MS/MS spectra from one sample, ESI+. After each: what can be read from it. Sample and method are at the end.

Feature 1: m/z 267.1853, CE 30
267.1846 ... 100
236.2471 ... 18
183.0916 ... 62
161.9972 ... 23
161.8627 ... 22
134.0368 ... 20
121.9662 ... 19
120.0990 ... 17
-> Tentative composition C18H23N2+. A better scan would help confirm this. The spectrum may be mixed. Retention 0.1 min.

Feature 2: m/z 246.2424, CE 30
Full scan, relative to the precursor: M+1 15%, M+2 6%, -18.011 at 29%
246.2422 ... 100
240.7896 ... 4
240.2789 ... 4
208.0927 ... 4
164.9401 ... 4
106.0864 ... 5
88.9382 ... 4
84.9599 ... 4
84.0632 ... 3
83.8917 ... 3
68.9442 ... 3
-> Tentative composition C14H32NO2+. Retention 0.2 min.

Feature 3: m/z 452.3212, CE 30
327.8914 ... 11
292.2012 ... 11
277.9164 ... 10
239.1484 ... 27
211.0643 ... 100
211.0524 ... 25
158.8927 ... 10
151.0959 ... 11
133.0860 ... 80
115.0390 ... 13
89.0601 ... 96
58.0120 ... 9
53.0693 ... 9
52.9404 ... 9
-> By mass alone: 133.0860 C6H13O3+, 115.0390 C5H7O3+, 89.0601 C4H9O2+. Commonly read as 133.0860 (polyethylene glycol unit), 89.0601 (polyethylene glycol unit), though other structures fit. The spectrum may be mixed. Retention 0.2 min.

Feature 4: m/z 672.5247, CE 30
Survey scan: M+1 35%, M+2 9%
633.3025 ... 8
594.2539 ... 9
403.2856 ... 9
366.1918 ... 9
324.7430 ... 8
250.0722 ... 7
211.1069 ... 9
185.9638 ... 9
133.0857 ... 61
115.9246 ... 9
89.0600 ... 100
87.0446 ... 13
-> Tentatively CCCCCCCCCCCCCCOCCOCCOCCOCCOCCOCCOCCOCCOCCOCCO or a related isomer (C34H70O11, [M+NH4]+). Likely class: Organooxygen compounds. Retention 0.2 min.
Assigned peaks: 133.0857 C6H13O3+; 89.0600 C4H9O2+; 87.0446 C4H7O2+
Ranked candidates for C34H70O11 [M+NH4]+: CCCCCCCCCCCCCCOCCOCCOCCOCCOCCOCCOCCOCCOCCOCCO (0.37); not listed (0.63)

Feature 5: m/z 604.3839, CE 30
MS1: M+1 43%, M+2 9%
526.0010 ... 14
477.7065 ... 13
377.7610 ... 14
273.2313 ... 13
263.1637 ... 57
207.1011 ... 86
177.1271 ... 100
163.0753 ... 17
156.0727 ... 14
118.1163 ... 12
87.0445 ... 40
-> [M+NH4]+ of C34H50O8, probably Cc1cc(CCC(=O)OCCOCCOCCOC(=O)CCc2cc(C)c(O)c(C(C)(C)C)c2)cc(C(C)(C)C)c1O. Likely class: Benzene and substituted derivatives. Retention 0.1 min.
Assigned peaks: 263.1637 C16H23O3+ from *CCOC(=O)CCc1cc(C)c(O)c(C(C)(C)C)c1; 207.1011 C12H15O3+; 177.1271 C12H17O+ from *Cc1cc(C)c(O)c(C(C)(C)C)c1; 163.0753 C10H11O2+; 87.0445 C4H7O2+
Ranked candidates for C34H50O8 [M+NH4]+: Cc1cc(CCC(=O)OCCOCCOCCOC(=O)CCc2cc(C)c(O)c(C(C)(C)C)c2)cc(C(C)(C)C)c1O (0.82); not listed (0.18)

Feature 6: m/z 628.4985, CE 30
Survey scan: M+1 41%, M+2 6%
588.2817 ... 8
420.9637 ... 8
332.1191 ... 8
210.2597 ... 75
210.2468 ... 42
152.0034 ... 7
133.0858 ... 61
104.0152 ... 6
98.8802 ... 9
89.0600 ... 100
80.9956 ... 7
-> Tentative composition C32H70NO10+. Retention 0.2 min.
Assigned peaks: 133.0858 C6H13O3+; 89.0600 C4H9O2+
Ranked candidates for C32H66O10 [M+NH4]+: CCCCCCCCCCCCCCOCCOCCOCCOCCOCCOCCOCCOCCOCCO (0.43); not listed (0.57)

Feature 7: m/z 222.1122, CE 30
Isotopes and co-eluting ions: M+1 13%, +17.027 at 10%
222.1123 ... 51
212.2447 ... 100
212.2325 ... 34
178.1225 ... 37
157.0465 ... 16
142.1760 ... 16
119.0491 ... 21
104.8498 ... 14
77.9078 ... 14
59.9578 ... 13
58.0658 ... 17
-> Tentative composition C12H16NO3+. Much of the strong signal is not assigned to this ion. Retention 0.1 min.

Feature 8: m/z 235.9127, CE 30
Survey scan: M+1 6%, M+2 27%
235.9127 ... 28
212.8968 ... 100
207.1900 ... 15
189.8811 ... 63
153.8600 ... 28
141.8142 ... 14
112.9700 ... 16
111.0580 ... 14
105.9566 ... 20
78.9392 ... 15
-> Reads as inorganic or metal-containing ion. Retention 0.1 min.

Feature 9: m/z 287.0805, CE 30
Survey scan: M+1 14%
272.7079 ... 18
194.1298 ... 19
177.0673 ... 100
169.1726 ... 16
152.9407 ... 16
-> C9H21O6P2+; most likely C9H20O6P2 as [M+H]+. No structure assigned. Retention 0.2 min.
Assigned peaks: 177.0673 C7H14O3P+
Ranked candidates for C9H20O6P2 [M+H]+: CCC1(COP(C)(=O)OC)COP(C)(=O)OC1 (0.48); not listed (0.52)

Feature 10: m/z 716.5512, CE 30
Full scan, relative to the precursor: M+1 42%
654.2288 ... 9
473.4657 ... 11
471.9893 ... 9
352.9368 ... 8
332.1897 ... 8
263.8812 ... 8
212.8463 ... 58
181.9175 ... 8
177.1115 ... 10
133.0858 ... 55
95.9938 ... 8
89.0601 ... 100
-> C36H78NO12+; most likely C36H74O12 as [M+NH4]+. No structure assigned. Retention 0.2 min.
Assigned peaks: 177.1115 C8H17O4+; 133.0858 C6H13O3+; 89.0601 C4H9O2+
Ranked candidates for C36H74O12 [M+NH4]+: CCCCCCCCCCCCCCOCCOCCOCCOCCOCCOCCOCCOCCOCCOCCOCCO (0.04); CCCCCCCOCCOCCOCCOCCOCCOCCOCCOCCOCCOCCOCCOCCCCCCC (0.04); CCCCCCCCOCCOCCOCCOCCOCCOCCOCCOCCOCCOCCOCCOCCCCCC (0.03); not listed (0.89)

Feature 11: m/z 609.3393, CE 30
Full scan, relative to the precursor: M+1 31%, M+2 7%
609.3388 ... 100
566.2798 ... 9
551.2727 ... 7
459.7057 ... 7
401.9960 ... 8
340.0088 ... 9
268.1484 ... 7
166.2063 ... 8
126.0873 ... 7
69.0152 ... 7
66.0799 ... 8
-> Ion formula C34H50NaO8+; adduct and structure open. Another ion of the same compound would help confirm this. Retention 0.1 min.

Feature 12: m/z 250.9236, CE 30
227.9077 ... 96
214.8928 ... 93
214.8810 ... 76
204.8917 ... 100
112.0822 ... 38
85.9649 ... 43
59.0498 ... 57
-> Reads as inorganic or metal-containing ion. Retention 0.2 min.

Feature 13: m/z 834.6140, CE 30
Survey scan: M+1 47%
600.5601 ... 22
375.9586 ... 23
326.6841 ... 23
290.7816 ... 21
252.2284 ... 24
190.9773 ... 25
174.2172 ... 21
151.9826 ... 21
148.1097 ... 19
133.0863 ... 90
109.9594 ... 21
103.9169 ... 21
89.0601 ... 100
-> By mass alone: 133.0863 C6H13O3+, 89.0601 C4H9O2+. Commonly read as 133.0863 (polyethylene glycol unit), 89.0601 (polyethylene glycol unit), though other structures fit. Retention 0.1 min.

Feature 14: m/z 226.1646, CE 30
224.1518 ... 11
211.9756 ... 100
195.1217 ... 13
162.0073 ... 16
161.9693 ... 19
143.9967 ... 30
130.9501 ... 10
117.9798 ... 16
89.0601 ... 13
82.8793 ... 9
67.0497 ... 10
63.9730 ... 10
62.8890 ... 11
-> Tentative composition C9H24NO5+. This spectrum alone may not be enough to confirm it. Much of the strong signal is not assigned to this ion. The spectrum may be mixed. Retention 0.2 min.

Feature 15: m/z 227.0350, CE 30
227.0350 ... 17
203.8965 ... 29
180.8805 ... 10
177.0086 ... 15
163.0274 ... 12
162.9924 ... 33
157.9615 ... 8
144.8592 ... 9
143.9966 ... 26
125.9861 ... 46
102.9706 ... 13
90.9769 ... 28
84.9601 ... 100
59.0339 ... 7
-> Reads as inorganic or metal-containing ion. The spectrum may be mixed. Retention 0.2 min.

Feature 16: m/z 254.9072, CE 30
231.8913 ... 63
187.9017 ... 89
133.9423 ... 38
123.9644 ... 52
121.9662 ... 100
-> Reads as inorganic or metal-containing ion. The spectrum may be mixed. Retention 0.1 min.

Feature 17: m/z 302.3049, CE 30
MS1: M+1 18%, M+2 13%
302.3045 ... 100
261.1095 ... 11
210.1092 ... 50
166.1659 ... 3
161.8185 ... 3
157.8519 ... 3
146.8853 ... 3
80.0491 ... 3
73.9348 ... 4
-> Tentative composition C18H40NO2+. Retention 0.2 min.

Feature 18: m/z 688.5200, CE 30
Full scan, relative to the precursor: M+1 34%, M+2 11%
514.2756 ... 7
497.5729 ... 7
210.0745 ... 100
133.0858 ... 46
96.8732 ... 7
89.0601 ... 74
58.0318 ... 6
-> Tentative composition C34H74NO12+. Retention 0.1 min.
Assigned peaks: 133.0858 C6H13O3+; 89.0601 C4H9O2+
Ranked candidates for C34H70O12 [M+NH4]+: CCCCCCCCCCCCOCCOCCOCCOCCOCCOCCOCCOCCOCCOCCOCCO (0.22); CCCCCCCCCOCCOCCOCCOCCOCCOCCOCCOCCOCCOCCOCCOCCC (0.03); not listed (0.75)

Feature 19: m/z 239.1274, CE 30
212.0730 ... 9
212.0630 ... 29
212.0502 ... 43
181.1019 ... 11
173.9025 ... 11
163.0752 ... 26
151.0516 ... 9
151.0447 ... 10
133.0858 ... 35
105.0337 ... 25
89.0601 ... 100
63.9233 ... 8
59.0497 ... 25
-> Tentative composition C13H19O4+. The spectrum may be mixed. Retention 0.1 min.
Assigned peaks: 163.0752 C10H11O2+ (loss of C3H8O2); 133.0858 C6H13O3+; 105.0337 C7H5O+; 89.0601 C4H9O2+; 59.0497 C3H7O+

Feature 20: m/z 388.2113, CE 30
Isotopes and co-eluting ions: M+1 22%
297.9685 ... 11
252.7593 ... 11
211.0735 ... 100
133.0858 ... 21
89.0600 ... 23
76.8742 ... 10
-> By mass alone: 133.0858 C6H13O3+, 89.0600 C4H9O2+. Commonly read as 133.0858 (polyethylene glycol unit), 89.0600 (polyethylene glycol unit), though other structures fit. Retention 0.1 min.

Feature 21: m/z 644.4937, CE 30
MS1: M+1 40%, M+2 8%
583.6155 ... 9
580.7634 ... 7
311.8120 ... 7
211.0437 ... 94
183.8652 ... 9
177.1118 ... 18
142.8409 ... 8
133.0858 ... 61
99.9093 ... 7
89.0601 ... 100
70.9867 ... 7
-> Tentatively CCCCCCCCCCCCOCCOCCOCCOCCOCCOCCOCCOCCOCCOCCO or a related isomer (C32H66O11, [M+NH4]+). Retention 0.0 min.
Assigned peaks: 177.1118 C8H17O4+; 133.0858 C6H13O3+; 89.0601 C4H9O2+
Ranked candidates for C32H66O11 [M+NH4]+: CCCCCCCCCCCCOCCOCCOCCOCCOCCOCCOCCOCCOCCOCCO (0.60); not listed (0.40)

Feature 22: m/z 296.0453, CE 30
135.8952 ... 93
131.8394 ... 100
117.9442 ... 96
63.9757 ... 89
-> Reads as inorganic or metal-containing ion. Retention 0.1 min.

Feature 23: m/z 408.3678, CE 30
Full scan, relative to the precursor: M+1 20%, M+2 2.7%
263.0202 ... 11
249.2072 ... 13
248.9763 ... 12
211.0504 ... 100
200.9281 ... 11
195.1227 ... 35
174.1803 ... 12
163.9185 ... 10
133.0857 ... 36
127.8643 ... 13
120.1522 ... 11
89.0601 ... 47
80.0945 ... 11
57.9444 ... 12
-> Tentative composition C22H50NO5+. This spectrum alone may not be enough to confirm it. Much of the strong signal is not assigned to this ion. Retention 0.2 min.

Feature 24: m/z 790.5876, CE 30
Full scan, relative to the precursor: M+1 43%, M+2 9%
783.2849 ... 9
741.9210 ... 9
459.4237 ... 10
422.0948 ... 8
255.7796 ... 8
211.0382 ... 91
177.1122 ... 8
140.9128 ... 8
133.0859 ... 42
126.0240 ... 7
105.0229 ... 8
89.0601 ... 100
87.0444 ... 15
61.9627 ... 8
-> Tentative composition C39H84NO14+. This spectrum alone may not be enough to confirm it. Retention 0.2 min.
Assigned peaks: 211.0382 C13H7O3+; 177.1122 C8H17O4+; 133.0859 C6H13O3+; 89.0601 C4H9O2+; 87.0444 C4H7O2+
Ranked candidates for C39H80O14 [M+NH4]+: CCCCCCCCCCCCCOCCOCCOCCOCCOCCOCCOCCOCCOCCOCCOCCOCCOCCO (0.19); CC(C)CCCCCCCCCCOCCOCCOCCOCCOCCOCCOCCOCCOCCOCCOCCOCCOCCO (0.03); not listed (0.78)

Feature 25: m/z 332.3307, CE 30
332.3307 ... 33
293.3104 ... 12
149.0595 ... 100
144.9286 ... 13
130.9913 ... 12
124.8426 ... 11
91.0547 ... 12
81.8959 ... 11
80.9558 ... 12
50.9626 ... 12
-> Tentative composition C23H42N+. A better scan would help confirm this. Much of the strong signal is not assigned to this ion. The spectrum may be mixed. Retention 0.1 min.

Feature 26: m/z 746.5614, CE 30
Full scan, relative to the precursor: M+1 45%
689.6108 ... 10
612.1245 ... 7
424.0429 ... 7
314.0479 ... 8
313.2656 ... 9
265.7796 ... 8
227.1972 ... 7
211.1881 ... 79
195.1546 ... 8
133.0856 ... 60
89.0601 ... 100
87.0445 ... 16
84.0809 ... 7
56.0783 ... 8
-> C37H80NO13+; most likely C37H76O13 as [M+NH4]+. No structure assigned. Retention 0.2 min.
Assigned peaks: 133.0856 C6H13O3+; 89.0601 C4H9O2+; 87.0445 C4H7O2+
Ranked candidates for C37H76O13 [M+NH4]+: CCCCCCCCCCCCCOCCOCCOCCOCCOCCOCCOCCOCCOCCOCCOCCOCCO (0.29); CC(C)CCCCCCCCCCOCCOCCOCCOCCOCCOCCOCCOCCOCCOCCOCCOCCO (0.03); not listed (0.68)

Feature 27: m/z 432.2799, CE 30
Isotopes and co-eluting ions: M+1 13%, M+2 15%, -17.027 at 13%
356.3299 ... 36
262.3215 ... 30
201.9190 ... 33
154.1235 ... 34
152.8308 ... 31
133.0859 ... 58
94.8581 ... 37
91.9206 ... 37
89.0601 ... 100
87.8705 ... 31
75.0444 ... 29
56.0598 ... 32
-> Tentative composition C18H42NO10+. A better scan would help confirm this. Retention 0.2 min.

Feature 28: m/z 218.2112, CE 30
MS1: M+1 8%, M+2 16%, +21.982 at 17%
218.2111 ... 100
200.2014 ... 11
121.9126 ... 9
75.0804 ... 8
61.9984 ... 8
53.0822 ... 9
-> Tentative composition C12H28NO2+. Retention 0.1 min.

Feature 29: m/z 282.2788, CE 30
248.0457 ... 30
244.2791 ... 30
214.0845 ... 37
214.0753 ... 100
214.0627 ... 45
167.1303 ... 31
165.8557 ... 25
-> Tentative composition C18H36NO+. Much of the strong signal is not assigned to this ion. The spectrum may be mixed. Retention 0.1 min.

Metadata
MS platform: Thermo Q Exactive HF-X Orbitrap
Preparation in this study: Plasma fractionated by FPLC (Superose 6); lipids extracted with MTBE/methanol/water with SPLASH internal standard; reversed-phase C30 LC-MS, Q Exactive HF-X, polarity switching, 200-1400 m/z.
Run type: pooled QC
Method: reversed phase C30, polarity switching
Sample metadata: sec fraction: QC Pool; sample source: Plasma VLDL Fraction; chromatography: Reversed phase; Thermo Accucore C30 (150 x 2.1 mm, 2.6 µm)
Data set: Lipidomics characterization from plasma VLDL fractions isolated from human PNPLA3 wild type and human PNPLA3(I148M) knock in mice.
